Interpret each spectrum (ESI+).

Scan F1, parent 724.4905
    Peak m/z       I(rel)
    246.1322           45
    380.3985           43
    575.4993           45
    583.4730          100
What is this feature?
Tentative composition C40H71NO8P+. Eluted at 8.8 min. Collision energy 30.
Peak formulas, by exact mass: 246.1322 = C11H20NO5+

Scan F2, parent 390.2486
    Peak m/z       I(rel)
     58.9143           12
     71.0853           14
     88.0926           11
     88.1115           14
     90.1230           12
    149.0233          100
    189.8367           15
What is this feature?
Fragments with one fitting formula: 88.1115 C5H14N+, 71.0853 C5H11+. The spectrum may be mixed. Eluted at 8.8 min. Collision energy 30.

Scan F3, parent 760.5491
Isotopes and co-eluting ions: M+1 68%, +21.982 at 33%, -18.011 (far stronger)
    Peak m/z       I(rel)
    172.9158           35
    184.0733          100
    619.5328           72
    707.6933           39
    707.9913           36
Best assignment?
Tentative composition C41H79NO9P+. Eluted at 8.8 min. Collision energy 30.

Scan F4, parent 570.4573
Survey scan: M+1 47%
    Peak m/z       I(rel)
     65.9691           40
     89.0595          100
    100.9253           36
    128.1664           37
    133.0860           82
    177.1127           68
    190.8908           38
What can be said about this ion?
Tentative composition C29H64NO9+. A better scan would help confirm this. Eluted at 8.8 min. Collision energy 30.
Peak formulas, by exact mass: 89.0595 = C4H9O2+; 133.0860 = C6H13O3+; 177.1127 = C8H17O4+

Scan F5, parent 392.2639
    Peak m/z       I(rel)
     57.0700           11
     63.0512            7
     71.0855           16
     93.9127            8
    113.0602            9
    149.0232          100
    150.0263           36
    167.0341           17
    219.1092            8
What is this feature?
Tentative composition C19H38NO7+. This ion alone may not settle the call. The spectrum may be mixed. Eluted at 8.8 min. Collision energy 30.
Peak formulas, by exact mass: 57.0700 = C4H9+; 71.0855 = C5H11+; 113.0602 = C6H9O2+; 149.0232 = C8H5O3+; 167.0341 = C8H7O4+

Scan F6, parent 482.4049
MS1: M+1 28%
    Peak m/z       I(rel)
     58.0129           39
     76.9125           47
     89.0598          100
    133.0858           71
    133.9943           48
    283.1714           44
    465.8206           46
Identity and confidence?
The ion is C25H56NO7+. A better scan would help confirm this. Some main peaks are unassigned, so the spectrum may be mixed. Eluted at 8.8 min. Collision energy 30.

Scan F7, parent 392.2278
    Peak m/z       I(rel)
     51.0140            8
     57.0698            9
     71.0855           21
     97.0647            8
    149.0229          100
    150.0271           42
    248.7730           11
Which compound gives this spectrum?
Likely formula C18H30O8 ([M+NH4]+, ion C18H34NO8+). This spectrum alone may not be enough to confirm it. The spectrum may be mixed. Eluted at 8.8 min. Collision energy 30.
Chance of each structure for C18H30O8 [M+NH4]+: CC(C)(COC(=O)CCCCCCCC(=O)O)COC(=O)CCC(=O)O (in silico): 12%; something else: 88%
Peak formulas, by exact mass: 57.0698 = C4H9+; 71.0855 = C5H11+; 97.0647 = C6H9O+; 149.0229 = C8H5O3+

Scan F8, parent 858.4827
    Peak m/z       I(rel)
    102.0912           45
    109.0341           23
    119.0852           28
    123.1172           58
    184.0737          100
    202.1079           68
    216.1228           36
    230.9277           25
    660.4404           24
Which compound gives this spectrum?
Fragments with one fitting formula: 119.0852 C9H11+, 102.0912 C5H12NO+. The spectrum may be mixed. Eluted at 8.8 min. Collision energy 30.

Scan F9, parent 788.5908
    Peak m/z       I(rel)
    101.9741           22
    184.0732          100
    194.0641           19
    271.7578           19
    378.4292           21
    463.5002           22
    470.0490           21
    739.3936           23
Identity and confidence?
Tentative composition C42H83N3O8P+. This ion alone may not settle the call. Eluted at 8.9 min. Collision energy 30.

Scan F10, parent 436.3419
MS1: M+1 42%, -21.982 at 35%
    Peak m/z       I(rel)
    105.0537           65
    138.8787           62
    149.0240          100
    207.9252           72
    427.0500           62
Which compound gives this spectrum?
The ion is C26H46NO4+. A better scan would help confirm this. Some main peaks are unassigned, so the spectrum may be mixed. Eluted at 8.8 min. Collision energy 30.

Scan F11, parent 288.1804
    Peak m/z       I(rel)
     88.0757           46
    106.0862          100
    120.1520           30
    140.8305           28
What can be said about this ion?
Tentative composition C14H26NO5+. The spectrum may be mixed. Eluted at 8.8 min. Collision energy 30.
Peak formulas, by exact mass: 88.0757 = C4H10NO+; 106.0862 = C4H12NO2+

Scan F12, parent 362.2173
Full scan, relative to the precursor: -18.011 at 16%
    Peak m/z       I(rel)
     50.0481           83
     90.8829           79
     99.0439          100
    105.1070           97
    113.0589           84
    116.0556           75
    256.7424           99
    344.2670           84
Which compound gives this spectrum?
The ion is C17H32NO7+. A better scan would help confirm this. Some main peaks are unassigned, so the spectrum may be mixed. Eluted at 8.8 min. Collision energy 30.

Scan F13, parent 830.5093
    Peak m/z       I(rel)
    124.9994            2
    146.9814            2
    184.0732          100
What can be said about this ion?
Tentative composition C45H78KNO8P+. The spectrum may be mixed. Eluted at 8.8 min. Collision energy 30.

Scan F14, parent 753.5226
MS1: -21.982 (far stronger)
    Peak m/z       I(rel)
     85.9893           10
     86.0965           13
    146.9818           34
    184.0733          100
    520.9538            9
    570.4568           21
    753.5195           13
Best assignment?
Tentative composition C40H76NNaO8P+. What was isolated is the M+1 isotope of that ion. Eluted at 8.8 min. Collision energy 30.

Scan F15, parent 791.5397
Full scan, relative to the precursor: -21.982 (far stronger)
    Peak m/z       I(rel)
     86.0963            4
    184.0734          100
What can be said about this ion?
Tentative composition C43H78NNaO8P+. What was isolated is the M+1 isotope of that ion. Eluted at 8.8 min. Collision energy 30.

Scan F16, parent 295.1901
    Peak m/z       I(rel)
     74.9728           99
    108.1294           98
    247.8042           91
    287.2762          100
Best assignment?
The ion is C17H27O4+. A better scan would help confirm this. Some main peaks are unassigned, so the spectrum may be mixed. Eluted at 8.9 min. Collision energy 30.

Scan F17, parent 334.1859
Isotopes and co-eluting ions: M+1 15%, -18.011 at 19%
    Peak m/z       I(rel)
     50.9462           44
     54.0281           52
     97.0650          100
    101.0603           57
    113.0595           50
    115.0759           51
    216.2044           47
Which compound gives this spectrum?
Tentative composition C15H28NO7+. A better scan would help confirm this. Eluted at 8.8 min. Collision energy 30.
Peak formulas, by exact mass: 97.0650 = C6H9O+; 101.0603 = C5H9O2+; 113.0595 = C6H9O2+; 115.0759 = C6H11O2+

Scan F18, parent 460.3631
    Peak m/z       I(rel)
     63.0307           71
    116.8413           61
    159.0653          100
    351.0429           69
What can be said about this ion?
The ion is C25H50NO6+. A better scan would help confirm this. The spectrum may be mixed. Eluted at 8.8 min. Collision energy 30.
Peak formulas, by exact mass: 159.0653 = C7H11O4+

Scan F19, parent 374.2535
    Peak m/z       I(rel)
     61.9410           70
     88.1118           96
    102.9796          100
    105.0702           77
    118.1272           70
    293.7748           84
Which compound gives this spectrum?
Tentative composition C19H36NO6+. A better scan would help confirm this. Some main peaks are unassigned, so the spectrum may be mixed. The spectrum may be mixed. Eluted at 8.8 min. Collision energy 30.

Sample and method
Source: Caenorhabditis elegans
Acquired on: Thermo Orbitrap ID-X Tribrid
Material: whole worms (day 1 adults)
Genotype: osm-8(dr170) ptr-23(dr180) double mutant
Time: day 1 adult
Method: positive mode lipidomics, C18
Medium: NGM plates with OP50, 51 mM NaCl
This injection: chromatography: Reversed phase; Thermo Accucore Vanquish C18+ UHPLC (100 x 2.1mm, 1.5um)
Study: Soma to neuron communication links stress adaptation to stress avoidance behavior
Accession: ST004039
